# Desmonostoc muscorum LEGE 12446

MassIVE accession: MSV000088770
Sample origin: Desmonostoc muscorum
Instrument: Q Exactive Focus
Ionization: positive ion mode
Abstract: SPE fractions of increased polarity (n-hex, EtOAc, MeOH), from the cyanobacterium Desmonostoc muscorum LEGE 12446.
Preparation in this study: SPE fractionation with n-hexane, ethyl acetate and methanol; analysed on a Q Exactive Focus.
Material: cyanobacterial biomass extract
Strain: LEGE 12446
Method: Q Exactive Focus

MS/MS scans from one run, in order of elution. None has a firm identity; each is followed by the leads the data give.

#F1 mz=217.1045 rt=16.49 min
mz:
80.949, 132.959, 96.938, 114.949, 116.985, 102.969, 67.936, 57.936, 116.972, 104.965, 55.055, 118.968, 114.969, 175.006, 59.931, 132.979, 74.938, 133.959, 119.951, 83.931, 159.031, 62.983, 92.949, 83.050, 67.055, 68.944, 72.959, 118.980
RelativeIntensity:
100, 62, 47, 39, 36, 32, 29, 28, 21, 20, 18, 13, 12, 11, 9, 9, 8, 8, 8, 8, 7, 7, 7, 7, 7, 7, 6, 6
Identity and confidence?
Fragments with one fitting formula: 67.055 C5H7+.

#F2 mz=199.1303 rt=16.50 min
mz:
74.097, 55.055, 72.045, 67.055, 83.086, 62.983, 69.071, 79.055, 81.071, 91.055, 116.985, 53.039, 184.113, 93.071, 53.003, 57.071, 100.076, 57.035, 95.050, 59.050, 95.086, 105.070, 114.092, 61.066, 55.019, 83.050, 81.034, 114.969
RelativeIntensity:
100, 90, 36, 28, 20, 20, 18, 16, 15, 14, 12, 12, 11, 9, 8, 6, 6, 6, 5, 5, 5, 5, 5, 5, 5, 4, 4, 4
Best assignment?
Ion formula probably C9H20NaO3+. Confidence 0.54.
Peaks: 53.039: C4H5+; 55.019: C3H3O+; 55.055: C4H7+; 57.035: C3H5O+; 57.071: C4H9+; 59.050: C3H7O+; 61.066: C3H9O+; 67.055: C5H7+; 69.071: C5H9+; 79.055: C6H7+; 81.071: C6H9+; 83.050: C5H7O+; 83.086: C6H11+; 93.071: C7H9+; 95.086: C7H11+

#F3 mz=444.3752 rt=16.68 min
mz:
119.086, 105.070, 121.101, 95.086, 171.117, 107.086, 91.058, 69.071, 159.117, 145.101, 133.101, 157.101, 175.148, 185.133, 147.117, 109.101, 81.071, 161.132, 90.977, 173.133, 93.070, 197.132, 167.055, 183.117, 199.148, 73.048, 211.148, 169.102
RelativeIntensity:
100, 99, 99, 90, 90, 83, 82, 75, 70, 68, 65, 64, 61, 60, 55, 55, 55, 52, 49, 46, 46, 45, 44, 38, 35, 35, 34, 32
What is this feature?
Fragments with one fitting formula: 169.102 C13H13+, 121.101 C9H13+, 119.086 C9H11+, 109.101 C8H13+, 107.086 C8H11+, 105.070 C8H9+, 95.086 C7H11+, 93.070 C7H9+, 81.071 C6H9+, 69.071 C5H9+.

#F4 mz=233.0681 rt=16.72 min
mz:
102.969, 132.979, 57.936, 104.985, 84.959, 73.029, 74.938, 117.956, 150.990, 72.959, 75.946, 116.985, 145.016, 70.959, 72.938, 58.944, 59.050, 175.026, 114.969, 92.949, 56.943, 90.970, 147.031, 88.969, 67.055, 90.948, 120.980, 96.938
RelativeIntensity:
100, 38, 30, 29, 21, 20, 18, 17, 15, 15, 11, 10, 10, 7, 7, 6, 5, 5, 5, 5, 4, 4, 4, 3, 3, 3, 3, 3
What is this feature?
Fragments with one fitting formula: 73.029 C3H5O2+, 59.050 C3H7O+.

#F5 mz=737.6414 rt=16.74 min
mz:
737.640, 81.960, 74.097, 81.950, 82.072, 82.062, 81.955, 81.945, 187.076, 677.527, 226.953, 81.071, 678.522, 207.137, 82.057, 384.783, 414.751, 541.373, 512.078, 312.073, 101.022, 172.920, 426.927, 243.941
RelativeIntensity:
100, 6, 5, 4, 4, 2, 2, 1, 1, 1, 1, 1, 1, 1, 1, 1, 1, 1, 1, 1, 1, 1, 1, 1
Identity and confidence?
Fragments with one fitting formula: 81.071 C6H9+, 74.097 C4H12N+.

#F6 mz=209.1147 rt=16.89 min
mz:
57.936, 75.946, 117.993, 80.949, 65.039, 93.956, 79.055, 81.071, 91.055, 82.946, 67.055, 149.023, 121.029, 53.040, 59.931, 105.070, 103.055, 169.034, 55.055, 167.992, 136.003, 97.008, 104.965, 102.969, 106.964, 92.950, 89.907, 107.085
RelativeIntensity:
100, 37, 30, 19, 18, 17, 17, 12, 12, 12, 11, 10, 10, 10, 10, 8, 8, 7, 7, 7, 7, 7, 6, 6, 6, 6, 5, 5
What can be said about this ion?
Likely formula C10H18O3 ([M+Na]+, ion C10H18NaO3+). Some main peaks are unassigned, so the spectrum may be mixed.

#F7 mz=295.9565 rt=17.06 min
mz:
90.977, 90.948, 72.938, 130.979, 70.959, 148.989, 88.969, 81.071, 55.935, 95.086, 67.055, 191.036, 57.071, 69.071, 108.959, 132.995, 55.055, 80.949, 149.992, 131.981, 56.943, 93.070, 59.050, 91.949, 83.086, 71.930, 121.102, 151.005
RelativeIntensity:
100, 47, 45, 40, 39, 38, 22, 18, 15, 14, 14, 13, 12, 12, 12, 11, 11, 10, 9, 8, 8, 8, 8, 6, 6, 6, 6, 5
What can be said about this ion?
Reads as iron adduct ion (FeC5H8N2O9+). Confidence 0.72.

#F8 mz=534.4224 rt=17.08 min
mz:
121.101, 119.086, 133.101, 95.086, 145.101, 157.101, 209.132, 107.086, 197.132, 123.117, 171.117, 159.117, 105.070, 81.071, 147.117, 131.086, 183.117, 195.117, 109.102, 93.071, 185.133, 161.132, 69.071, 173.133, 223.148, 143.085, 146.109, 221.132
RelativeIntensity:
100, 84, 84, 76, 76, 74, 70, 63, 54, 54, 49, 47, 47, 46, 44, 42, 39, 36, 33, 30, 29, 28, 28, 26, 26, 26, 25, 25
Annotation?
Fragments with one fitting formula: 123.117 C9H15+, 121.101 C9H13+, 119.086 C9H11+, 109.102 C8H13+, 107.086 C8H11+, 105.070 C8H9+, 95.086 C7H11+, 93.071 C7H9+, 81.071 C6H9+, 69.071 C5H9+.

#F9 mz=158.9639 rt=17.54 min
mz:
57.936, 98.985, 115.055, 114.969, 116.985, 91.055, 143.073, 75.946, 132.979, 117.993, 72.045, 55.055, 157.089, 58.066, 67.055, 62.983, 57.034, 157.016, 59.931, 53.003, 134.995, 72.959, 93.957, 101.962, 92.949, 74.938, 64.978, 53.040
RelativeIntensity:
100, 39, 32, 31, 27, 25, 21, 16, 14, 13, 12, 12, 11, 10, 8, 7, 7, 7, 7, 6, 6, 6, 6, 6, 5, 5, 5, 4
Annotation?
Not annotated.

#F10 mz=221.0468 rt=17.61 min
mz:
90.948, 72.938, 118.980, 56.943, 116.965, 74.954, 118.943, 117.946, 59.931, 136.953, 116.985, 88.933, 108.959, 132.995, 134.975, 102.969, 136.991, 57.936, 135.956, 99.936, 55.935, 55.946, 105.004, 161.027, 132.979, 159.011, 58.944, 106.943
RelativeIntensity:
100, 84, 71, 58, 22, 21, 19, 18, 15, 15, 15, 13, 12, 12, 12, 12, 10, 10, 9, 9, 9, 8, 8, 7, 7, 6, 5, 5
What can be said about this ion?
Reads as inorganic or metal-containing ion. Confidence 0.80.

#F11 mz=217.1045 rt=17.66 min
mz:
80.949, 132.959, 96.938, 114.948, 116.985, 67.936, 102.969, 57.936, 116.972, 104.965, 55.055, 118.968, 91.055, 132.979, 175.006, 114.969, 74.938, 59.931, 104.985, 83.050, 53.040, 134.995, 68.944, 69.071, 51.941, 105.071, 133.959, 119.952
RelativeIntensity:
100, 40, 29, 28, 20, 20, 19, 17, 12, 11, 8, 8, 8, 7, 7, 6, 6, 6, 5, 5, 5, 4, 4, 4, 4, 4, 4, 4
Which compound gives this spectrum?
Fragments with one fitting formula: 91.055 C7H7+.

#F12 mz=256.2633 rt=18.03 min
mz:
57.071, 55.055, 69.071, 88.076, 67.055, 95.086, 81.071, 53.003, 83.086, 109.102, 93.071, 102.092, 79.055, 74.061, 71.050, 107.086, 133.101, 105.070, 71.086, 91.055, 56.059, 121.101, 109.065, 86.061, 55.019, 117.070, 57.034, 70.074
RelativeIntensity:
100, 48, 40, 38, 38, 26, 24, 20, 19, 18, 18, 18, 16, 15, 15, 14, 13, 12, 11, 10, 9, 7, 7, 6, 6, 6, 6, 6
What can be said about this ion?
[M+H]+ of C16H33NO; a weak lead is Palmitamide, CCCCCCCCCCCCCCCC(N)=O or something close to it. Confidence 0.67.
Candidates for C16H33NO [M+H]+, with the chance of each: Palmitamide, CCCCCCCCCCCCCCCC(N)=O: 0.41; none of these: 0.59
Peaks: 55.019: C3H3O+; 55.055: C4H7+; 57.034: C3H5O+; 57.071: C4H9+; 67.055: C5H7+; 69.071: C5H9+; 71.050: C4H7O+; 71.086: C5H11+; 74.061: C3H8NO+; 79.055: C6H7+; 81.071: C6H9+; 83.086: C6H11+; 86.061: C4H8NO+; 88.076: C4H10NO+; 93.071: C7H9+; 95.086: C7H11+; 102.092: C5H12NO+; 107.086: C8H11+; 109.102: C8H13+; 121.101: C9H13+

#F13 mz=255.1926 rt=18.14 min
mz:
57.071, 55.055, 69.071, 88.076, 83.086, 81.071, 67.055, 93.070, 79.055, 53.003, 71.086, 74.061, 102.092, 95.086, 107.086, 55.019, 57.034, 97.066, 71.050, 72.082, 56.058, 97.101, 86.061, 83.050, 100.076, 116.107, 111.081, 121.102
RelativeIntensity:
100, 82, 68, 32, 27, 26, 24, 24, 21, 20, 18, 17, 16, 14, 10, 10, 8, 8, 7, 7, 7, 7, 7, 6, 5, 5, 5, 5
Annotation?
Fragments with one fitting formula: 71.086 C5H11+.

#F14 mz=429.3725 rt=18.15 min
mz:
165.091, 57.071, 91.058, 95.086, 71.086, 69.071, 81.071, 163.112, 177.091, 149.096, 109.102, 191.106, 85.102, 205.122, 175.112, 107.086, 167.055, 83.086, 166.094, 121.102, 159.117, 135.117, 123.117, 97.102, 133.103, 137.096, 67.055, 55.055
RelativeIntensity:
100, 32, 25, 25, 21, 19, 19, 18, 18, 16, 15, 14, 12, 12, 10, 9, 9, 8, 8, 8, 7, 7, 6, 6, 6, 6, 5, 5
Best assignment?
Ion formula probably C29H49O2+. Likely class: Prenol lipids. Confidence 0.60.
Candidates, with the chance of each: Cc1c(C)c2c(c(C)c1O)C=CC(C)(CCCC(C)CCCC(C)CCCC(C)C)O2 as [M+H]+: 0.20; Tocopherylquinone, CC1=C(C)C(=O)C(CCC(C)(O)CCCC(C)CCCC(C)CCCC(C)C)=C(C)C1=O as [M+H-H2O]+: 0.06; Cc1c(C)c2c(c(C)c1O)CCC(C)(CCCC(C)CCCC(C)CCCC(C)(C)O)O2 as [M+H-H2O]+: 0.04; none of these: 0.70
Peaks: 55.055: C4H7+; 57.071: C4H9+; 67.055: C5H7+; 69.071: C5H9+; 71.086: C5H11+; 81.071: C6H9+; 83.086: C6H11+; 85.102: C6H13+; 95.086: C7H11+; 97.102: C7H13+; 107.086: C8H11+; 109.102: C8H13+; 121.102: C9H13+; 123.117: C9H15+; 135.117: C10H15+; 137.096: C9H13O+; 159.117: C12H15+; 165.091: C10H13O2+; 175.112: C12H15O+

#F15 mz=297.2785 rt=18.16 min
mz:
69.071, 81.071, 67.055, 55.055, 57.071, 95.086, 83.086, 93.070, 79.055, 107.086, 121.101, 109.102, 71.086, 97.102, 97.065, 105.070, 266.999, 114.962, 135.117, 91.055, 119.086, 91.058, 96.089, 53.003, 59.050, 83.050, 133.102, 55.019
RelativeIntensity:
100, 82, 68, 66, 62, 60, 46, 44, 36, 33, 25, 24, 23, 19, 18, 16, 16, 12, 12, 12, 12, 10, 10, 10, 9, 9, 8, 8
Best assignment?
Likely formula C19H36O2 ([M+H]+, ion C19H37O2+). Confidence 0.73.
Peaks: 53.003: C3HO+; 55.019: C3H3O+; 55.055: C4H7+; 57.071: C4H9+; 59.050: C3H7O+; 67.055: C5H7+; 69.071: C5H9+; 71.086: C5H11+; 79.055: C6H7+; 81.071: C6H9+; 83.050: C5H7O+; 83.086: C6H11+; 91.055: C7H7+; 93.070: C7H9+; 95.086: C7H11+; 97.065: C6H9O+; 97.102: C7H13+; 105.070: C8H9+; 107.086: C8H11+; 109.102: C8H13+; 119.086: C9H11+; 121.101: C9H13+; 133.102: C10H13+; 135.117: C10H15+

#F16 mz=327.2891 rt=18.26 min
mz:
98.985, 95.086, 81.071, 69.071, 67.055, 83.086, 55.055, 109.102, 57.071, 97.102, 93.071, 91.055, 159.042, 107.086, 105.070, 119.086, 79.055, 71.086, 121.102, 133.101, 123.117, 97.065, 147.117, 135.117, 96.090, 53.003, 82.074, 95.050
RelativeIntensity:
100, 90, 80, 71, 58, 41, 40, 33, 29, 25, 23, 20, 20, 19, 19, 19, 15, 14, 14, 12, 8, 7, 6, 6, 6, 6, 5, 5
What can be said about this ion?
Likely formula C20H38O3 ([M+H]+, ion C20H39O3+). Confidence 0.85.
Peaks: 53.003: C3HO+; 55.055: C4H7+; 57.071: C4H9+; 67.055: C5H7+; 69.071: C5H9+; 71.086: C5H11+; 79.055: C6H7+; 81.071: C6H9+; 83.086: C6H11+; 91.055: C7H7+; 93.071: C7H9+; 95.050: C6H7O+; 95.086: C7H11+; 97.065: C6H9O+; 97.102: C7H13+; 105.070: C8H9+; 107.086: C8H11+; 109.102: C8H13+; 119.086: C9H11+; 121.102: C9H13+; 123.117: C9H15+; 133.101: C10H13+; 135.117: C10H15+

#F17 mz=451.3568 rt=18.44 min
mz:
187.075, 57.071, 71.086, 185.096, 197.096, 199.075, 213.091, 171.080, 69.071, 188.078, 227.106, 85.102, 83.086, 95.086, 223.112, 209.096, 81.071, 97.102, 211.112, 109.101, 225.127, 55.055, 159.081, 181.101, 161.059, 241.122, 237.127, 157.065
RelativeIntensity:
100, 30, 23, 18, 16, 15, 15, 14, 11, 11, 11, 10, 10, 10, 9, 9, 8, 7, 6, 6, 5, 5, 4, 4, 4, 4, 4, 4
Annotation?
Fragments with one fitting formula: 109.101 C8H13+, 97.102 C7H13+, 95.086 C7H11+, 85.102 C6H13+, 83.086 C6H11+, 81.071 C6H9+, 71.086 C5H11+, 69.071 C5H9+.

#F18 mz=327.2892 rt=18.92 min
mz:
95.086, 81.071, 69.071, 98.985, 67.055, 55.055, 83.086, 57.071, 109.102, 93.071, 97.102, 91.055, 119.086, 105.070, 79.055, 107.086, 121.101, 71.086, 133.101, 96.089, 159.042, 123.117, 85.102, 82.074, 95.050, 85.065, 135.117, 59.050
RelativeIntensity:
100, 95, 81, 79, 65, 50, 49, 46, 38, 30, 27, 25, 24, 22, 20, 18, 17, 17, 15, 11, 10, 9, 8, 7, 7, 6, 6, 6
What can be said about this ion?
Likely formula C20H38O3 ([M+H]+, ion C20H39O3+). Confidence 0.84.
Peaks: 55.055: C4H7+; 57.071: C4H9+; 59.050: C3H7O+; 67.055: C5H7+; 69.071: C5H9+; 71.086: C5H11+; 79.055: C6H7+; 81.071: C6H9+; 83.086: C6H11+; 85.065: C5H9O+; 85.102: C6H13+; 91.055: C7H7+; 93.071: C7H9+; 95.050: C6H7O+; 95.086: C7H11+; 97.102: C7H13+; 105.070: C8H9+; 107.086: C8H11+; 109.102: C8H13+; 119.086: C9H11+; 121.101: C9H13+; 123.117: C9H15+; 133.101: C10H13+; 135.117: C10H15+

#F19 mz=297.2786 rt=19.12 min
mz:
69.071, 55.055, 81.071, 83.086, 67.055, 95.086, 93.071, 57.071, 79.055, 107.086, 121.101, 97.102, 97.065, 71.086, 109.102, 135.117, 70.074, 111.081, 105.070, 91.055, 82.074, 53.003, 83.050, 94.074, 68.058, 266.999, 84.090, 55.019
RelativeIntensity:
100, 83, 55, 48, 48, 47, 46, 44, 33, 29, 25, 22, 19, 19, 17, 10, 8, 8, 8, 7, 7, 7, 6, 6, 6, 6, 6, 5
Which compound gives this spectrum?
Tentatively the lipid FA 18:1 methyl ester (C19H36O2, [M+H]+). Confidence 0.62.
Peaks: 53.003: C3HO+; 55.019: C3H3O+; 55.055: C4H7+; 57.071: C4H9+; 67.055: C5H7+; 69.071: C5H9+; 71.086: C5H11+; 79.055: C6H7+; 81.071: C6H9+; 83.050: C5H7O+; 83.086: C6H11+; 91.055: C7H7+; 93.071: C7H9+; 95.086: C7H11+; 97.065: C6H9O+; 97.102: C7H13+; 105.070: C8H9+; 107.086: C8H11+; 109.102: C8H13+; 111.081: C7H11O+; 121.101: C9H13+; 135.117: C10H15+
